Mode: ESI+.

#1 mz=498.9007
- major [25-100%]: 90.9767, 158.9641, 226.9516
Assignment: Reads as salt cluster ion (C7H3O10F6Na6+). Estimated probability 0.96. tR 19 s.

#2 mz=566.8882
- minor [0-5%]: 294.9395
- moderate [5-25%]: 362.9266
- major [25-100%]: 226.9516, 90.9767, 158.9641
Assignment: Likely inorganic or metal-containing ion. Estimated probability 0.80. tR 19 s.

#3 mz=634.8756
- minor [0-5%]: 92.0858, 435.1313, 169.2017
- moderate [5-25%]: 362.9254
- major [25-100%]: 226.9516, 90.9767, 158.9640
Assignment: Likely inorganic or metal-containing ion. Estimated probability 0.80. tR 20 s.

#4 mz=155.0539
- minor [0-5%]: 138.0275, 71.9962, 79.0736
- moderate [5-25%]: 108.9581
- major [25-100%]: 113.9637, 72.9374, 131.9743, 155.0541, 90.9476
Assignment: Likely inorganic or metal-containing ion. Estimated probability 0.80. tR 22 s.

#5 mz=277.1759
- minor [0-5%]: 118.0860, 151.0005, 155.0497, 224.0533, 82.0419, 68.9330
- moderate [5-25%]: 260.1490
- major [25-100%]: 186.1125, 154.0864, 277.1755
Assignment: Tentative composition C12H25N2O5+. Another ion of the same compound would help confirm this. Estimated probability 0.66. tR 29 s.
Peaks:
186.1125 C9H16NO3+
260.1490 C12H22NO5+
277.1755 precursor

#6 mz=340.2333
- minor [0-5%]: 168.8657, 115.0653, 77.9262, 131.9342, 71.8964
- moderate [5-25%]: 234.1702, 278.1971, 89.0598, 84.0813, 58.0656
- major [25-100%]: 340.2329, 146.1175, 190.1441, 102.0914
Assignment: Tentative composition C15H34NO7+. Estimated probability 0.70. tR 29 s.
Peaks:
58.0656 C3H8N+
84.0813 C5H10N+
89.0598 C4H9O2+
102.0914 C5H12NO+
146.1175 C7H16NO2+
190.1441 C9H20NO3+
234.1702 C11H24NO4+
278.1971 C13H28NO5+
340.2329 precursor

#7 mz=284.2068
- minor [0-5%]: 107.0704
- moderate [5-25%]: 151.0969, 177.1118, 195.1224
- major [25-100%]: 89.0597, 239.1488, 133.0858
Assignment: Tentatively 3,6,9,12,15-Pentaoxaheptadecan-1-ol, CCOCCOCCOCCOCCOCCO (C12H26O6, [M+NH4]+). Class: Organooxygen compounds. Estimated probability 0.55. tR 44 s.
Peaks:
89.0597 C4H9O2+
107.0704 C4H11O3+
133.0858 C6H13O3+
151.0969 C6H15O4+
195.1224 C8H19O5+
239.1488 C10H23O6+
Structure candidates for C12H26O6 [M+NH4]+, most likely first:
3,6,9,12,15-Pentaoxaheptadecan-1-ol, CCOCCOCCOCCOCCOCCO: 0.55
not listed: 0.45

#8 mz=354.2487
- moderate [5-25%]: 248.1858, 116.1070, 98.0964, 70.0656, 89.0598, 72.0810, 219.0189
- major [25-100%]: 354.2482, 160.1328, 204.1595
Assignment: Tentative composition C16H36NO7+. Estimated probability 0.51. tR 55 s.
Peaks:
70.0656 C4H8N+
72.0810 C4H10N+
89.0598 C4H9O2+
98.0964 C6H12N+
116.1070 C6H14NO+
160.1328 C8H18NO2+
204.1595 C10H22NO3+
248.1858 C12H26NO4+
354.2482 precursor

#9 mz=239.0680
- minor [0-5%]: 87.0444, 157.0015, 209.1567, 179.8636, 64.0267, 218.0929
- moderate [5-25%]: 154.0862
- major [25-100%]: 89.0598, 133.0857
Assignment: Tentative formulas, best first: C8H16O6P+ 0.58. Top candidate: [M+H]+ of C8H15O6P. If C8H16O6P+: assigned ions: 133.0857 C6H13O3+, 89.0598 C4H9O2+, 87.0444 C4H7O2+. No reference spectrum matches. tR 87 s.

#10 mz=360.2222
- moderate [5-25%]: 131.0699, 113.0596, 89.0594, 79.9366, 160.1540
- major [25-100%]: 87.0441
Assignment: Tentative composition C14H34NO9+. Another ion of the same compound would help confirm this. Estimated probability 0.55. tR 120 s.
Peaks:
87.0441 C4H7O2+
89.0594 C4H9O2+
113.0596 C6H9O2+
131.0699 C6H11O3+

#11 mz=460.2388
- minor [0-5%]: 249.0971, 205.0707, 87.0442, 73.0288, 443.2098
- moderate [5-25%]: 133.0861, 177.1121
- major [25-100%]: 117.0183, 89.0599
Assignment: Tentatively bis[2-[2-[2-(2-hydroxyethoxy)ethoxy]ethoxy]ethyl], O=C(OCCOCCOCCOCCO)C(=O)OCCOCCOCCOCCO (C18H34O12, [M+NH4]+). Class: Carboxylic acids and derivatives. Estimated probability 0.52. tR 138 s.
Peaks:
89.0599 C4H9O2+
117.0183 C4H5O4+
133.0861 C6H13O3+
177.1121 C8H17O4+
249.0971 C10H17O7+
Structure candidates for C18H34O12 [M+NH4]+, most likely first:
bis[2-[2-[2-(2-hydroxyethoxy)ethoxy]ethoxy]ethyl], O=C(OCCOCCOCCOCCO)C(=O)OCCOCCOCCOCCO: 0.52
O=C(O)C(=O)OCCOCCOCCOCCOCCOCCOCCOCCO (in silico): 0.03
not listed: 0.45

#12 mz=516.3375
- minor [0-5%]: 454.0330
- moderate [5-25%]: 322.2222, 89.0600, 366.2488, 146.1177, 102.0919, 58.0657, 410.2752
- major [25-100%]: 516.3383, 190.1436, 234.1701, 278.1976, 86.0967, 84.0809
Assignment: Tentative formulas, best first: C23H50NO11+ 0.65. If C23H50NO11+: main product ions: 410.2752 C19H40NO8+, 366.2488 C17H36NO7+, 322.2222 C15H32NO6+, 278.1976 C13H28NO5+, 234.1701 C11H24NO4+, 190.1436 C9H20NO3+, 89.0600 C4H9O2+. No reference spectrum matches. tR 146 s.

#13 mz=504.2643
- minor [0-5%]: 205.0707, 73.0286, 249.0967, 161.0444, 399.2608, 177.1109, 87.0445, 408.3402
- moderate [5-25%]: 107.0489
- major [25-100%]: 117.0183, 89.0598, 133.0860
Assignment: Tentative formulas, best first: C20H42NO13+ 0.81. Top candidate: [M+NH4]+ of C20H38O13. If C20H42NO13+: fragments: 249.0967 C10H17O7+, 205.0707 C8H13O6+, 133.0860 C6H13O3+, 117.0183 C4H5O4+, 107.0489 C7H7O+, 89.0598 C4H9O2+, 73.0286 C3H5O2+. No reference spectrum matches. tR 147 s.

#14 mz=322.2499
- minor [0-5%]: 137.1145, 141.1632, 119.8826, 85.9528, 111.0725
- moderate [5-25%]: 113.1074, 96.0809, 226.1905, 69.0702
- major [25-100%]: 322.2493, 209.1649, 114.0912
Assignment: Tentative composition C18H32N3O2+. Estimated probability 0.83. tR 148 s.
Peaks:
69.0702 C5H9+
96.0809 C6H10N+
113.1074 C6H13N2+
114.0912 C6H12NO+
141.1632 C10H21+
209.1649 C12H21N2O+
226.1905 C12H24N3O+
322.2493 precursor

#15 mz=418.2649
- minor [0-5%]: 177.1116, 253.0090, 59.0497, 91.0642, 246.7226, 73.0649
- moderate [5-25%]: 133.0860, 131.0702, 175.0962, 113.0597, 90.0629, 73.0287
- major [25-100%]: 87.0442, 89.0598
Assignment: Tentative composition C17H40NO10+. Estimated probability 0.67. tR 155 s.
Peaks:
73.0287 C3H5O2+
87.0442 C4H7O2+
89.0598 C4H9O2+
113.0597 C6H9O2+
131.0702 C6H11O3+
133.0860 C6H13O3+
175.0962 C8H15O4+
177.1116 C8H17O4+

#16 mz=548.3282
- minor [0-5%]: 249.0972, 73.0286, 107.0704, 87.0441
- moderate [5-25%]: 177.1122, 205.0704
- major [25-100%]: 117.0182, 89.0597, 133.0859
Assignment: Tentative composition C23H50NO13+. The call may need more than this one scan. Estimated probability 0.62. tR 156 s.
Peaks:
89.0597 C4H9O2+
117.0182 C4H5O4+
133.0859 C6H13O3+
177.1122 C8H17O4+
205.0704 C8H13O6+
249.0972 C10H17O7+
Structure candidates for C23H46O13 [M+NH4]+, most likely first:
O=COCCOCCOCCOCCOCCOCCOCCOCCOCCOCCOCCO (in silico): 0.11
not listed: 0.89

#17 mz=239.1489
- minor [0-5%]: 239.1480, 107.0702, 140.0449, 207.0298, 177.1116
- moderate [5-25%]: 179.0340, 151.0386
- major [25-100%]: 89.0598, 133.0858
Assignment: Likely pentaethylene glycol, OCCOCCOCCOCCOCCO or a close isomer (C10H22O6, [M+H]+). Class: Organooxygen compounds. Estimated probability 0.80. tR 158 s.
Peaks:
89.0598 C4H9O2+
133.0858 C6H13O3+
239.1480 precursor
Structure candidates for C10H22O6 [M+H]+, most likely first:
pentaethylene glycol, OCCOCCOCCOCCOCCO: 0.44
not listed: 0.56

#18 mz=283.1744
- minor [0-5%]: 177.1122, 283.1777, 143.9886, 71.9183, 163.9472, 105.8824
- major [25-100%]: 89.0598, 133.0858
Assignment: Likely Hexaethylene glycol, OCCOCCOCCOCCOCCOCCO or a close isomer (C12H26O7, [M+H]+). Class: Organooxygen compounds. Estimated probability 0.81. tR 197 s.
Peaks:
89.0598 C4H9O2+
133.0858 C6H13O3+
177.1122 C8H17O4+
283.1777 precursor
Structure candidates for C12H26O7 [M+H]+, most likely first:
Hexaethylene glycol, OCCOCCOCCOCCOCCOCCO: 0.41
not listed: 0.59

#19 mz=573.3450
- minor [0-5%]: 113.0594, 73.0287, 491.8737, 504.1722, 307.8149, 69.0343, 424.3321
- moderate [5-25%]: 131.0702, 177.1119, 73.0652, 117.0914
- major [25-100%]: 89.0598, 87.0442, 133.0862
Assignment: Small ions: 133.0862 C6H13O3+, 131.0702 C6H11O3+, 117.0914 C6H13O2+, 89.0598 C4H9O2+, 87.0442 C4H7O2+, 73.0652 C4H9O+. Possible markers: 133.0862 (polyethylene glycol unit), 89.0598 (polyethylene glycol unit). Tentative formulas, best first: C33H49O8+ 0.12. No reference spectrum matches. tR 200 s.

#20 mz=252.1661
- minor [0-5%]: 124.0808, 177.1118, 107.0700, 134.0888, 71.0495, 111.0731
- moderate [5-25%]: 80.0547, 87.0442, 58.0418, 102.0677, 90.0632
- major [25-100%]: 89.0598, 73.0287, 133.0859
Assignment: No formula scored well. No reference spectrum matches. tR 201 s.

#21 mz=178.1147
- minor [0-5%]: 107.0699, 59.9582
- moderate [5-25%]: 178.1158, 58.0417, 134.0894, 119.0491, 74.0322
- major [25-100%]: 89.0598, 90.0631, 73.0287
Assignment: Tentatively 12-Crown-4, C1COCCOCCOCCO1 (C8H16O4, [M+H]+). What was isolated is the M+1 isotope of that ion. Estimated probability 0.64. tR 201 s.

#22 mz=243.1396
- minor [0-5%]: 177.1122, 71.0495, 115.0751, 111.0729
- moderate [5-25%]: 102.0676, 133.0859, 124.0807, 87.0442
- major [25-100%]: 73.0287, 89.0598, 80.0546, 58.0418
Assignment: Small ions: 89.0598 C4H9O2+, 87.0442 C4H7O2+, 73.0287 C3H5O2+. Possible markers: 89.0598 (polyethylene glycol unit). No formula scored well. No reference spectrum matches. tR 201 s.

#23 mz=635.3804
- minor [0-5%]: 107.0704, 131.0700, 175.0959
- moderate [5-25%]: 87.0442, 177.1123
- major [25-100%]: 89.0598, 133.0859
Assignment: Tentative formulas, best first: C35H55O10+ 0.69. Top candidate: [M+H]+ of C35H54O10. If C35H55O10+: fragment formulas: 107.0704 C4H11O3+, 87.0442 C4H7O2+. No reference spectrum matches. tR 212 s.

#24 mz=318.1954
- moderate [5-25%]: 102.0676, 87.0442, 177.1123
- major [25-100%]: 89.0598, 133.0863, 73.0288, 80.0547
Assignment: Small ions: 89.0598 C4H9O2+, 87.0442 C4H7O2+, 73.0288 C3H5O2+. Possible markers: 89.0598 (polyethylene glycol unit). No formula scored well. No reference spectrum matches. tR 214 s.

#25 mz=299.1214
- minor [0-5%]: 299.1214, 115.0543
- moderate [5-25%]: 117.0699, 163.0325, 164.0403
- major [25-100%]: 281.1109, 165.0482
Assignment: Tentatively Cc1ccc2nc(SCC(C)(O)c3ccccc3)[nH]c2c1 (C17H18N2OS, [M+H]+). Class: Benzimidazoles. Estimated probability 0.62. tR 220 s.
Peaks:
117.0699 C9H9+
163.0325 C8H7N2S+
164.0403 C8H8N2S+•
165.0482 C8H9N2S+
281.1109 C17H17N2S+
299.1214 precursor
Structure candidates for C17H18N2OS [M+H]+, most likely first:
Cc1ccc2nc(SCC(C)(O)c3ccccc3)[nH]c2c1: 0.62
not listed: 0.38

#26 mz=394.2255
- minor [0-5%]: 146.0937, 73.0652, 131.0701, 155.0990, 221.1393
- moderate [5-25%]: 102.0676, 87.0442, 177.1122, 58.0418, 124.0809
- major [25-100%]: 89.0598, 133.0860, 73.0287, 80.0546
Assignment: Small ions: 133.0860 C6H13O3+, 89.0598 C4H9O2+, 87.0442 C4H7O2+, 73.0287 C3H5O2+. Possible markers: 133.0860 (polyethylene glycol unit), 89.0598 (polyethylene glycol unit). Tentative formulas, best first: C18H36NO6S+ 0.16. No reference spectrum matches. tR 222 s.

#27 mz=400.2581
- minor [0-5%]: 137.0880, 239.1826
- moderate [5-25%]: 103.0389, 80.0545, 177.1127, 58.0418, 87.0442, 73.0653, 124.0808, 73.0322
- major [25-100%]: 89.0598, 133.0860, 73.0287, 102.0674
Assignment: Small ions: 133.0860 C6H13O3+, 103.0389 C4H7O3+, 89.0598 C4H9O2+, 87.0442 C4H7O2+, 73.0653 C4H9O+, 73.0287 C3H5O2+. Possible markers: 133.0860 (polyethylene glycol unit), 89.0598 (polyethylene glycol unit). No formula scored well. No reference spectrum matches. tR 224 s.

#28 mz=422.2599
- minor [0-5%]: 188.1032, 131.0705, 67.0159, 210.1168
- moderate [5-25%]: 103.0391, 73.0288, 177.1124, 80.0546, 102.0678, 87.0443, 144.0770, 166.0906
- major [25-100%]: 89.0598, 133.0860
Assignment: Small ions: 133.0860 C6H13O3+, 103.0391 C4H7O3+, 89.0598 C4H9O2+, 87.0443 C4H7O2+, 73.0288 C3H5O2+. Possible markers: 133.0860 (polyethylene glycol unit), 89.0598 (polyethylene glycol unit). No formula scored well. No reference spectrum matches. tR 224 s.

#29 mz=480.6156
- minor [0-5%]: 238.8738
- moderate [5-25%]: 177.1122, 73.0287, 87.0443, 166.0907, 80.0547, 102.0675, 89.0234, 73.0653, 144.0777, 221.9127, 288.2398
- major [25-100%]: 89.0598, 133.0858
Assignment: Small ions: 133.0858 C6H13O3+, 89.0598 C4H9O2+, 89.0234 C3H5O3+, 87.0443 C4H7O2+, 73.0653 C4H9O+, 73.0287 C3H5O2+. Possible markers: 133.0858 (polyethylene glycol unit), 89.0598 (polyethylene glycol unit). No formula scored well. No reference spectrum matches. tR 239 s.

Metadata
Source given for the study: environmental samples
MS platform: Q Exactive
Run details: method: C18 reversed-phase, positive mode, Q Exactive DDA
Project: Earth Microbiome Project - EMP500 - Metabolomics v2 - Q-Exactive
